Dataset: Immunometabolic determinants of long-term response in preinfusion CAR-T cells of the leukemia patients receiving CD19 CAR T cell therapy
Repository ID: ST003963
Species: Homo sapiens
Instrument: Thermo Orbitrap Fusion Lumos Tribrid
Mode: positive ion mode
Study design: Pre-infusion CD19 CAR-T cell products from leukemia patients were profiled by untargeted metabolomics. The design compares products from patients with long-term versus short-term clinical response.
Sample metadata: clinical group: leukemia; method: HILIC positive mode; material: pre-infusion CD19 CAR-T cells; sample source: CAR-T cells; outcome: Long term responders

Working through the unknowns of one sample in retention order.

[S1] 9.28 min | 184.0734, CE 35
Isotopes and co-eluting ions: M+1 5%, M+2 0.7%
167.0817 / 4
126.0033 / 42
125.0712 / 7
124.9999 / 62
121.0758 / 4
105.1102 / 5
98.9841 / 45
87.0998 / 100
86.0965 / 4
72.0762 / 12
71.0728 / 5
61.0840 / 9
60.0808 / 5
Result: The ion is C5H15NO4P+. Much of the strong signal is not assigned to this ion.

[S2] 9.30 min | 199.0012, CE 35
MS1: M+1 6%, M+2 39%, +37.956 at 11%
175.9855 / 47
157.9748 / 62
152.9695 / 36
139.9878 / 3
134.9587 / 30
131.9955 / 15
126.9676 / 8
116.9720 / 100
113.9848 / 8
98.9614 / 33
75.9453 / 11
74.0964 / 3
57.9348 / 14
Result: Reads as inorganic or metal-containing ion.

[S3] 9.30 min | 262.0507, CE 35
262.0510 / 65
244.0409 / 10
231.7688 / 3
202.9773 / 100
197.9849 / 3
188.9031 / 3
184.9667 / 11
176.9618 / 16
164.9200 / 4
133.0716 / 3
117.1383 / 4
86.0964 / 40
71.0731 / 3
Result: Tentative formulas, best first: C10H14Cl2N3O+ (score 0.45, explains 64%); C9H14ClN3O2P+ (score 0.19, explains 64%); C6H17NO6PS+ (score 0.18, explains 68%). Neutral losses: H2O to 244.0409, C3H9N to 202.9773.

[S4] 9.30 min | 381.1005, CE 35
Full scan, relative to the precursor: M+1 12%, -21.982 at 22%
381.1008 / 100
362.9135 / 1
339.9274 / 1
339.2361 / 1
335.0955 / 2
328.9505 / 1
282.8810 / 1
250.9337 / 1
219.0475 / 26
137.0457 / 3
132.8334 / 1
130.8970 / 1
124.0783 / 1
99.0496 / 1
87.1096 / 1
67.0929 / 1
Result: Tentatively Lactobionic acid, O=C(O)C(O)C(O)C(OC1OC(CO)C(O)C(O)C1O)C(O)CO or a related isomer (C12H22O12, [M+Na]+). This scan alone may not settle the call.
Structure candidates for C12H22O12 [M+Na]+, most likely first: Lactobionic acid, O=C(O)C(O)C(O)C(OC1OC(CO)C(O)C(O)C1O)C(O)CO: 0.59; melibionic acid, O=C(O)C(O)C(O)C(O)C(O)COC1OC(CO)C(O)C(O)C1O: 0.04; none of these: 0.37
Peaks: 219.0475 C6H12NaO7+ loss of C6H10O5; 335.0955 C11H20NaO10+ loss of CH2O2; 381.1008 C12H22NaO12+ (precursor)

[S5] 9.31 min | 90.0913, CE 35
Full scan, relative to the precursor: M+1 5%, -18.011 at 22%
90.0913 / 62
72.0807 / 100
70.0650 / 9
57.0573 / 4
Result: [M+H]+ of C4H11NO; best candidate, uncertain: Dimethylethanolamine, CN(C)CCO.
Structure candidates for C4H11NO [M+H]+, most likely first: Dimethylethanolamine, CN(C)CCO: 0.67; none of these: 0.33
Peaks: 72.0807 C4H10N+ loss of H2O; 90.0913 C4H12NO+ (precursor)

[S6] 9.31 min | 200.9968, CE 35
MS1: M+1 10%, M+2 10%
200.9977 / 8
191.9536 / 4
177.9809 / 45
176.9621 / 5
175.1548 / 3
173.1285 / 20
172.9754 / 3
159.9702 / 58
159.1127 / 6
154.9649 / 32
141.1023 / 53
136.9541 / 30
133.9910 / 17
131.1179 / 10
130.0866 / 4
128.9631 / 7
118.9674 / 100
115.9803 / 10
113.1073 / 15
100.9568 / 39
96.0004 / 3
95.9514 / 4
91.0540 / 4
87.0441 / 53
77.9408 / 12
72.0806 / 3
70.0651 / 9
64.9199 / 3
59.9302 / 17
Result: Reads as inorganic or metal-containing ion.

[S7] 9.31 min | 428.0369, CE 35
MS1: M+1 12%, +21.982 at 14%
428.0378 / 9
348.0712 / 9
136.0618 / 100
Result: [M+H]+ of C10H15N5O10P2; best candidate, uncertain: Adenosine 5'-diphosphate, Nc1ncnc2c1ncn2C1OC(COP(=O)(O)OP(=O)(O)O)C(O)C1O. Class: Purine nucleotides.
Structure candidates for C10H15N5O10P2 [M+H]+, most likely first: Adenosine 5'-diphosphate, Nc1ncnc2c1ncn2C1OC(COP(=O)(O)OP(=O)(O)O)C(O)C1O: 0.61; Adenosine 3',5'-diphosphate, Nc1ncnc2c1ncn2C1OC(COP(=O)(O)O)C(OP(=O)(O)O)C1O: 0.05; none of these: 0.34
Peaks: 136.0618 C5H6N5+; 348.0712 C10H15N5O7P+ loss of HPO3; 428.0378 C10H16N5O10P2+ (precursor)

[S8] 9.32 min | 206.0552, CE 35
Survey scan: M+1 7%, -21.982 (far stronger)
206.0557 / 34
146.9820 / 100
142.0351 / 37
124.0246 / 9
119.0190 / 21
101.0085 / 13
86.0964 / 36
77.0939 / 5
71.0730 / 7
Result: Likely Phosphocholine, C[N+](C)(C)CCOP(=O)([O-])O (C5H14NO4P, [M+Na]+). Class: Organic phosphoric acids and derivatives.
Structure candidates for C5H14NO4P [M+Na]+, most likely first: Phosphocholine, C[N+](C)(C)CCOP(=O)([O-])O: 0.82; none of these: 0.18
Peaks: 86.0964 C5H12N+ loss of H2NaO4P; 146.9820 C2H5NaO4P+ loss of C3H9N; 206.0557 C5H14NNaO4P+ (precursor)

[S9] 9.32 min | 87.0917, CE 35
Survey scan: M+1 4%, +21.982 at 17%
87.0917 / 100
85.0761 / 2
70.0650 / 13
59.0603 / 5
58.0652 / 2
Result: Tentatively Piperazine, C1CNCCN1 or a related isomer (C4H10N2, [M+H]+).
Structure candidates for C4H10N2 [M+H]+, most likely first: Piperazine, C1CNCCN1: 0.48; none of these: 0.52
Peaks: 58.0652 C3H8N+ loss of CH3N; 59.0603 C2H7N2+ loss of C2H4; 70.0650 C4H8N+ loss of NH3; 87.0917 C4H11N2+ (precursor)

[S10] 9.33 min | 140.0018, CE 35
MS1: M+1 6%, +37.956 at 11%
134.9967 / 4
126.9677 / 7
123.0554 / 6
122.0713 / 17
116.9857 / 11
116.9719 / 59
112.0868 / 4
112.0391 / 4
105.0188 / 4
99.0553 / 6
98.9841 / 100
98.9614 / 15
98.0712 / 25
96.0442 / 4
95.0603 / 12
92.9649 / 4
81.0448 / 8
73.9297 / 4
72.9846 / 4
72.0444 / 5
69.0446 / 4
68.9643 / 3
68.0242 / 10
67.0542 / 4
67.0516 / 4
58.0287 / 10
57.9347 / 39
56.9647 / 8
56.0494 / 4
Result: Reads as inorganic or metal-containing ion. This scan alone may not settle the call.

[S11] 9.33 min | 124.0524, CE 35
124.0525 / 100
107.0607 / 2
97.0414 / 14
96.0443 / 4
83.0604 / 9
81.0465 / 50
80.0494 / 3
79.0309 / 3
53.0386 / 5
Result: Neutral losses: HNCO to 81.0465. Small ions: 96.0443 C5H6NO+, 80.0494 C5H6N+, 53.0386 C4H5+. The spectrum may be mixed.

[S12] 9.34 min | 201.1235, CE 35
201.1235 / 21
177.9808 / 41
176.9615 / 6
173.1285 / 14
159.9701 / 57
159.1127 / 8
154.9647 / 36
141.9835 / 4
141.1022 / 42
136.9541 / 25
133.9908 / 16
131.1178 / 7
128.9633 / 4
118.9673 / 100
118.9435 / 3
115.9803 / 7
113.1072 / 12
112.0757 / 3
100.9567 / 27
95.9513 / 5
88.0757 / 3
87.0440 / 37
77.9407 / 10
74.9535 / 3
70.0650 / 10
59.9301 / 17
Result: Ion formula probably C9H17N2O3+. Much of the strong signal is not assigned to this ion. The spectrum may be mixed.

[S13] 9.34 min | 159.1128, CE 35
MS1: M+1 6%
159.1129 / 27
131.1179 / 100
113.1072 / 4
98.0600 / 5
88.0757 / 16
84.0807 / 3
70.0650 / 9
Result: Likely 4-(2-hydroxyethyl)piperazine-1-carbaldehyde, O=CN1CCN(CCO)CC1 (C7H14N2O2, [M+H]+). Class: Diazinanes.
Structure candidates for C7H14N2O2 [M+H]+, most likely first: 4-(2-hydroxyethyl)piperazine-1-carbaldehyde, O=CN1CCN(CCO)CC1: 0.74; 1-(2-hydroxyethyl)-3-methylpiperazin-2-one, CC1NCCN(CCO)C1=O: 0.03; none of these: 0.23
Peaks: 70.0650 C4H8N+ loss of C3H7NO2; 88.0757 C4H10NO+ loss of C3H5NO; 98.0600 C5H8NO+ loss of C2H7NO; 113.1072 C6H13N2+ loss of CH2O2; 131.1179 C6H15N2O+ loss of CO; 159.1129 C7H15N2O2+ (precursor)

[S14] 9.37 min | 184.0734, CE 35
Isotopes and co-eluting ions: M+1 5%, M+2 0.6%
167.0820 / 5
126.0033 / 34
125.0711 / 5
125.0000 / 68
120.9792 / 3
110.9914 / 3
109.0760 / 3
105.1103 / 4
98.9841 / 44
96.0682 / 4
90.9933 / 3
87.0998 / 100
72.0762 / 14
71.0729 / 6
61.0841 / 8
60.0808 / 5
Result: The ion is C5H15NO4P+. Much of the strong signal is not assigned to this ion.

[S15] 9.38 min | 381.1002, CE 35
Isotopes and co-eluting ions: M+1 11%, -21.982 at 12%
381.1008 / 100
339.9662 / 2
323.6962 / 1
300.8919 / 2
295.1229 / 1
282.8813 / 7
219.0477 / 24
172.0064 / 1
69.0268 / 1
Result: Tentatively Lactobionic acid, O=C(O)C(O)C(O)C(OC1OC(CO)C(O)C(O)C1O)C(O)CO or a related isomer (C12H22O12, [M+Na]+).
Structure candidates for C12H22O12 [M+Na]+, most likely first: Lactobionic acid, O=C(O)C(O)C(O)C(OC1OC(CO)C(O)C(O)C1O)C(O)CO: 0.63; melibionic acid, O=C(O)C(O)C(O)C(O)C(O)COC1OC(CO)C(O)C(O)C1O: 0.05; none of these: 0.32
Peaks: 219.0477 C6H12NaO7+ loss of C6H10O5; 381.1008 C12H22NaO12+ (precursor)
